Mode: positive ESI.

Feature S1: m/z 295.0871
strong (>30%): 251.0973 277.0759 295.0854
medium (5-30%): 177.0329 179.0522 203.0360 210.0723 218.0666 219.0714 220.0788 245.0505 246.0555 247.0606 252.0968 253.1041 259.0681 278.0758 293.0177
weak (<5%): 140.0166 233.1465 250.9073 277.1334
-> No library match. No confident formula. Mass differences fit H2O to 277.0759, CO2 to 251.0973. Retention 162 s.

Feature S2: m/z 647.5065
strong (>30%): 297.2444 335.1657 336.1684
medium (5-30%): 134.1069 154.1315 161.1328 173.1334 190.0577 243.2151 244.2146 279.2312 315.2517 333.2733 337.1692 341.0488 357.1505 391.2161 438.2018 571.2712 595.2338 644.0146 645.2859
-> Tentative composition C36H71O9+. This scan alone may not settle the call. Retention 328 s.

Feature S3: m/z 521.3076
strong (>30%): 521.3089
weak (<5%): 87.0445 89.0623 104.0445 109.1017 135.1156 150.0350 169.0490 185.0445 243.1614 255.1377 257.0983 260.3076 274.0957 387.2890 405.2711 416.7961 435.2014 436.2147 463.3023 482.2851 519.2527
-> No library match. No confident formula. Fragments with one fitting formula: 109.1017 C8H13+, 87.0445 C4H7O2+. Retention 388 s.

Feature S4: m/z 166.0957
strong (>30%): 124.0873 [C6H10N3+ loss of C2H2O] 166.0975 [precursor]
medium (5-30%): 83.0606 [C4H7N2+ loss of C4H5NO] 84.0436 [C4H6NO+ loss of C4H6N2] 125.0847 126.0617 148.0892 149.0688
-> Ion C8H12N3O+, likely [M+H]+ of C8H11N3O; structure open. Retention 435 s.
Possible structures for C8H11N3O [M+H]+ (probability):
CC(=O)Nc1ccc(C)c(N)n1 (in silico) 0.08
CC(=O)Nc1cc(C)cc(N)n1 (in silico) 0.04
CC(=O)Nc1nc(N)ccc1C (in silico) 0.03
something else 0.85

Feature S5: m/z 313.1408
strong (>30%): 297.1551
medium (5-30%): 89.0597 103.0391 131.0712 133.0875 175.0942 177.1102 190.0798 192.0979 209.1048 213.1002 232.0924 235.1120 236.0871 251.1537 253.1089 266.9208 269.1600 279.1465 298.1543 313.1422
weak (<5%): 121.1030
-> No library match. No confident formula. Fragments with one fitting formula: 103.0391 C4H7O3+, 89.0597 C4H9O2+. Retention 147 s.

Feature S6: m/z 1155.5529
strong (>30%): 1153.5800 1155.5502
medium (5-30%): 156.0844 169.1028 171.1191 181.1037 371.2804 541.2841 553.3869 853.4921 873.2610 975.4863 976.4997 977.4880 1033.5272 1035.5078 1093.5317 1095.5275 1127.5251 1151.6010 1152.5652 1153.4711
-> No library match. No confident formula. Mass differences fit C2H4O2 to 1095.5275, C6H12O6 to 975.4863. Retention 405 s.

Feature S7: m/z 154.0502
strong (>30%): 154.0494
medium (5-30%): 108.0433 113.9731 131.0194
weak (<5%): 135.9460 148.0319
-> Ion C7H8NO3+, likely [M+H]+ of C7H7NO3; structure open. Retention 94 s.

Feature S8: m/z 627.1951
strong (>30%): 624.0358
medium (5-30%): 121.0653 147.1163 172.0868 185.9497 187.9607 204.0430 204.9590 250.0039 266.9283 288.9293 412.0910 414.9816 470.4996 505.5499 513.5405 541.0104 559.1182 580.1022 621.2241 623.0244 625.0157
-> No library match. No confident formula. Fragments with one fitting formula: 147.1163 C11H15+, 121.0653 C8H9O+. Retention 132 s.

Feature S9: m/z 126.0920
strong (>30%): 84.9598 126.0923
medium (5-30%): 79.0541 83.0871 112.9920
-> Tentative composition C7H12NO+. This scan alone may not settle the call. Retention 154 s.

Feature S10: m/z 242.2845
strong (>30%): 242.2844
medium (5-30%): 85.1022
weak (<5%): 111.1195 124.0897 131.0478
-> Ion formula C16H36N+; adduct and structure open. Retention 631 s.

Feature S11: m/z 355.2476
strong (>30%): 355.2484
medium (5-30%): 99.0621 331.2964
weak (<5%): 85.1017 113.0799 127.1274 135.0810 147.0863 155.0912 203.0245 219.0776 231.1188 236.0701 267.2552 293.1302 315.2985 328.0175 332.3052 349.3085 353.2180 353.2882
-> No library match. No confident formula. Fragments with one fitting formula: 135.0810 C9H11O+, 85.1017 C6H13+. Retention 384 s.

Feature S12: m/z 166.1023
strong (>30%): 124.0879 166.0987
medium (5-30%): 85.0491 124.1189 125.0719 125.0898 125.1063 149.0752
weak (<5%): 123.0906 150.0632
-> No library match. No confident formula. Retention 481 s.

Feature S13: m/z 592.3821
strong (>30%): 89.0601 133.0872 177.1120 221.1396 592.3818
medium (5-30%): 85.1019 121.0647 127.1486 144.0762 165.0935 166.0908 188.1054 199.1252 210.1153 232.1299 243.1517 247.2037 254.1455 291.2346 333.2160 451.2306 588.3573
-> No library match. No confident formula. Fragments with one fitting formula: 144.0762 C5H10N3O2+, 127.1486 C9H19+, 89.0601 C4H9O2+, 85.1019 C6H13+. Often a marker: 89.0601 (polyethylene glycol unit); isomers are possible. Retention 374 s.

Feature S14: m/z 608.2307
strong (>30%): 126.0544 [C6H8NO2+] 138.0558 168.0657 [C8H10NO3+] 170.0815 [C8H12NO3+] 182.0480 [C11H6N2O+•] 188.0917 [C8H14NO4+] 385.1236 [C16H21N2O9+] 403.1352 [C16H23N2O10+] 608.2293 [precursor]
medium (5-30%): 128.0643 200.0617 201.0568 204.0851 [C8H14NO5+] 206.1083 [C16H14+•] 218.0673 [C11H10N2O3+•] 287.1168 [C19H15N2O+] 409.1875 [C21H29O8+] 411.6647 421.1425 [C16H25N2O11+] 465.1009 [C21H21O12+] 506.1878 [C21H32NO13+] 605.1730
-> Tentative composition C24H38N3O15+. This scan alone may not settle the call. Retention 130 s.

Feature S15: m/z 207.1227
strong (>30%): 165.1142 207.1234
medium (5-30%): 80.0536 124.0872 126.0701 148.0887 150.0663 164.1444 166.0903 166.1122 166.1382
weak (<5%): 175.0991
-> Ion formula C10H15N4O+; adduct and structure open. This scan alone may not settle the call. Retention 521 s.

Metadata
Sample origin: Homo sapiens
Acquired on: maXis impact HD
Material: stool (fecal swab)
Method: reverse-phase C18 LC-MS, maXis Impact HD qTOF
Extract: 90% ethanol-water
Project: American Gut Phase 1 - Metabolomics
Tags: human, stool, fecal, metabolome
